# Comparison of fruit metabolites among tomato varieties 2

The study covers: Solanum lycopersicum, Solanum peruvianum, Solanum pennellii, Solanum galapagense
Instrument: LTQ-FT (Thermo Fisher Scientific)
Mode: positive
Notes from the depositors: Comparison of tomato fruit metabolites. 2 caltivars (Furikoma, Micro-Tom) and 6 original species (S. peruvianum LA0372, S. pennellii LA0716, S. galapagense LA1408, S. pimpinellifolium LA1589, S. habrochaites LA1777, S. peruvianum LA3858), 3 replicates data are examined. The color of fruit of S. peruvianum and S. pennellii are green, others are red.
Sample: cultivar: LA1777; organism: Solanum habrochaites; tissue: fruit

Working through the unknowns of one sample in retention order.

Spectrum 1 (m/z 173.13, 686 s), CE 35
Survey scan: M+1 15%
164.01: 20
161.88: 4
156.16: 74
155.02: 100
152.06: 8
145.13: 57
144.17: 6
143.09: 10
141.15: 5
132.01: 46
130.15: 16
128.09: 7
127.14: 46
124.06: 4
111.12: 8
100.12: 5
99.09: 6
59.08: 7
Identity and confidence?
Best ion formula, uncertain: C8H17N2O2+. A better scan would help confirm this.

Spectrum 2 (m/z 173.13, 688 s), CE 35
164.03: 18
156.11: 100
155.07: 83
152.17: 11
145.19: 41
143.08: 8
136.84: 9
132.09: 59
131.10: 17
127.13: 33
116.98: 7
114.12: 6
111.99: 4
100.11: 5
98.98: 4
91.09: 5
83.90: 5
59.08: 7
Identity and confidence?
Best ion formula, uncertain: C8H17N2O2+. A better scan would help confirm this.

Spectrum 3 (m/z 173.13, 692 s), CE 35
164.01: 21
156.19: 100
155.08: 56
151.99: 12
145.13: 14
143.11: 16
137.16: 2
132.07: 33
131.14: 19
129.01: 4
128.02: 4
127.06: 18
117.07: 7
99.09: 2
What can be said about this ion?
Best ion formula, uncertain: C8H17N2O2+. A better scan would help confirm this.

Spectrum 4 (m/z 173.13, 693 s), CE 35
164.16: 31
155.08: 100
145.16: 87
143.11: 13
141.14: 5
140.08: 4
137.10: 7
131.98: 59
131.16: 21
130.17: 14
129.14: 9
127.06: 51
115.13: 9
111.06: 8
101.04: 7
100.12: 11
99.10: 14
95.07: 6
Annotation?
Best ion formula, uncertain: C8H17N2O2+. A better scan would help confirm this.

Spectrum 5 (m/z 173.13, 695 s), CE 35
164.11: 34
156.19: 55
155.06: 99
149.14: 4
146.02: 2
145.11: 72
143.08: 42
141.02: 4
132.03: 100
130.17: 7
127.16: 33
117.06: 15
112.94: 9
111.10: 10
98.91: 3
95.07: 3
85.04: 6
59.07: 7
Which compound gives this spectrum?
Best ion formula, uncertain: C8H17N2O2+. A better scan would help confirm this.

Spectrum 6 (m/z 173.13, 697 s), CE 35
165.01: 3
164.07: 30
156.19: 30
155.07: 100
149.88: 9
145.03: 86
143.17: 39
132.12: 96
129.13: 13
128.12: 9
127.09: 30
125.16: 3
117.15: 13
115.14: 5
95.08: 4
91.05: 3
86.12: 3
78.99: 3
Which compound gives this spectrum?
Best ion formula, uncertain: C8H17N2O2+. A better scan would help confirm this.

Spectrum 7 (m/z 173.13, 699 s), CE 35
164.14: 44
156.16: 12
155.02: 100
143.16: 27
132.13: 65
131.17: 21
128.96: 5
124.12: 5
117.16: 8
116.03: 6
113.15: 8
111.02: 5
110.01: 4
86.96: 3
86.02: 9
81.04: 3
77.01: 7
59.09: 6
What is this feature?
Best ion formula, uncertain: C8H17N2O2+. This ion alone may not settle the call.

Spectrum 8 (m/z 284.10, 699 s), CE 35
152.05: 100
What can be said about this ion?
Best ion formula, uncertain: C10H14N5O5+. A better scan would help confirm this. Confidence 0.88.
Chance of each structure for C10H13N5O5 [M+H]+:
- 0.21 Guanosine, Nc1nc2c(ncn2C2OC(CO)C(O)C2O)c(=O)[nH]1
- 0.03 Crotonoside, Nc1nc(O)nc2c1ncn2C1OC(CO)C(O)C1O
- 0.76 something else

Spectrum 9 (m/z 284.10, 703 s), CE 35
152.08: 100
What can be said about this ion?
Best ion formula, uncertain: C10H14N5O5+. A better scan would help confirm this.

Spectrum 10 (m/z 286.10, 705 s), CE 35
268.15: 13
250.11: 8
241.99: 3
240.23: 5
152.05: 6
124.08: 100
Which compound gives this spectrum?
Best ion formula, uncertain: C11H16N3O6+. This ion alone may not settle the call. Confidence 0.58.

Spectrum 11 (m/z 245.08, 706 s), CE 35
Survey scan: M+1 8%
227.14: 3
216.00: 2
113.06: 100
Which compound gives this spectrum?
Best ion formula, uncertain: C9H13N2O6+. A better scan would help confirm this.

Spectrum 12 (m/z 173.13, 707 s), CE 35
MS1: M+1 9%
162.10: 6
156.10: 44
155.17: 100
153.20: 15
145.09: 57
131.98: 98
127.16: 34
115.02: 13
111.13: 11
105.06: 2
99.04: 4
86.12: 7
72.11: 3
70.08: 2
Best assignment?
Best ion formula, uncertain: C8H17N2O2+. This ion alone may not settle the call.

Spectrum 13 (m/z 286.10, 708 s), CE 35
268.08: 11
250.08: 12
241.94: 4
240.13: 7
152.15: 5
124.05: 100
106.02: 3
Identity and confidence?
Best ion formula, uncertain: C11H16N3O6+. This ion alone may not settle the call. Confidence 0.53.

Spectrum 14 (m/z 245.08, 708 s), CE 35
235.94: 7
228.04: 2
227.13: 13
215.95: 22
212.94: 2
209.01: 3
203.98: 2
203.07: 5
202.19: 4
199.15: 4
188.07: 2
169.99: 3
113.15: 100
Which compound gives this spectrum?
Best ion formula, uncertain: C9H13N2O6+. A better scan would help confirm this.

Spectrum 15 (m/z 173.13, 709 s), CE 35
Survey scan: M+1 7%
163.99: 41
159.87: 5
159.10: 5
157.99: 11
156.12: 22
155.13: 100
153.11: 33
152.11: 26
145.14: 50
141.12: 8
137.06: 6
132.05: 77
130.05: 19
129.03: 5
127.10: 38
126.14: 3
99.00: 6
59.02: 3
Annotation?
Best ion formula, uncertain: C8H17N2O2+. This ion alone may not settle the call.

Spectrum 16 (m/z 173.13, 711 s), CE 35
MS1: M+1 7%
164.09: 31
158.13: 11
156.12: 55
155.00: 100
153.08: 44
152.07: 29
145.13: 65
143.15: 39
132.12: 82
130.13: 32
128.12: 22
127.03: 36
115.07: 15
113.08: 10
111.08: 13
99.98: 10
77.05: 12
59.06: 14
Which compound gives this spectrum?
Best ion formula, uncertain: C8H17N2O2+. This ion alone may not settle the call.

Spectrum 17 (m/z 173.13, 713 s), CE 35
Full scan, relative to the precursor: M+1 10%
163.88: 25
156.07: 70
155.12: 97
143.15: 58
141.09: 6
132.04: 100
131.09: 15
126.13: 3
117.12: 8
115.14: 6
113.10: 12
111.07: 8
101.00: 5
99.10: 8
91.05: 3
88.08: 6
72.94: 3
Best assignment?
Best ion formula, uncertain: C8H17N2O2+. This ion alone may not settle the call.

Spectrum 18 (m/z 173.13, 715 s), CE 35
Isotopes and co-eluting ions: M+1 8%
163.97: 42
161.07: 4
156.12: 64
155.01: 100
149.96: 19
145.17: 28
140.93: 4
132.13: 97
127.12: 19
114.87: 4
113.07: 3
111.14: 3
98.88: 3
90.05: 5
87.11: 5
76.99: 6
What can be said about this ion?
Best ion formula, uncertain: C8H17N2O2+. This ion alone may not settle the call.

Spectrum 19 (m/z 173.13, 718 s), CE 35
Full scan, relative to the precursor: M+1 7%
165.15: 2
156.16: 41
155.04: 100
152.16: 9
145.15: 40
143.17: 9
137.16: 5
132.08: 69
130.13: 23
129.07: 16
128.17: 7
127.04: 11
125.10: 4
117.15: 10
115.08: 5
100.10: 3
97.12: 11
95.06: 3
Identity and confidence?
Best ion formula, uncertain: C8H17N2O2+. This ion alone may not settle the call.

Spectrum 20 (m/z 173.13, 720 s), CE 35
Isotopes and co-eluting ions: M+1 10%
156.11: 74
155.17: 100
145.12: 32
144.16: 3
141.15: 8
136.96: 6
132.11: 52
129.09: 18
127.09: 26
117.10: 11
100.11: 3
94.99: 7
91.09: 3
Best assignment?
Best ion formula, uncertain: C8H17N2O2+. This ion alone may not settle the call.

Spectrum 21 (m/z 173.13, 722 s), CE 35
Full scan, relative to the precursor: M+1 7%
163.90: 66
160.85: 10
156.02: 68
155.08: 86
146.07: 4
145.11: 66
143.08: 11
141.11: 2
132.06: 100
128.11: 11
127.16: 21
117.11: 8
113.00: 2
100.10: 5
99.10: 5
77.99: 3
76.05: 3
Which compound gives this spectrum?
Best ion formula, uncertain: C8H17N2O2+. This ion alone may not settle the call.

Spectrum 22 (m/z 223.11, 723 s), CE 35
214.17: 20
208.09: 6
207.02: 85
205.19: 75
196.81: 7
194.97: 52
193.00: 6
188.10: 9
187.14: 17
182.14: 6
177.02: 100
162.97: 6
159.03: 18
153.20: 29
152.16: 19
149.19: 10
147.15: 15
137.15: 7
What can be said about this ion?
Best ion formula, uncertain: C11H15N2O3+. This ion alone may not settle the call.

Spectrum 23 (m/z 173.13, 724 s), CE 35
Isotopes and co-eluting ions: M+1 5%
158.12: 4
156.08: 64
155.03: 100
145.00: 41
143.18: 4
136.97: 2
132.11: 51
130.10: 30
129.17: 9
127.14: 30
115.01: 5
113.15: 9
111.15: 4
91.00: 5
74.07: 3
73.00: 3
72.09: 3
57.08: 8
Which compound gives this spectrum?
Best ion formula, uncertain: C8H17N2O2+. This ion alone may not settle the call.

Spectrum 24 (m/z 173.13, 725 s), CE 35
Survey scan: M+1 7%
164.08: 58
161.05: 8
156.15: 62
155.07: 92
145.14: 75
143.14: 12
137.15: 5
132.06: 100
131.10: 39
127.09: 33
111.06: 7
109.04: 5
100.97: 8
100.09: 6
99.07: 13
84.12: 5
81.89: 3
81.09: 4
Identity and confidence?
Best ion formula, uncertain: C8H17N2O2+. This ion alone may not settle the call.

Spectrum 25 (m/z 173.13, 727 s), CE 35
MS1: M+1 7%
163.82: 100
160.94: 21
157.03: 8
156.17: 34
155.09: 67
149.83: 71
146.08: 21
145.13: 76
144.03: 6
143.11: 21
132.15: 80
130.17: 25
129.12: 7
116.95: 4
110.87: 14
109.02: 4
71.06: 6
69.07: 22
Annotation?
Best ion formula, uncertain: C8H17N2O2+. This ion alone may not settle the call.
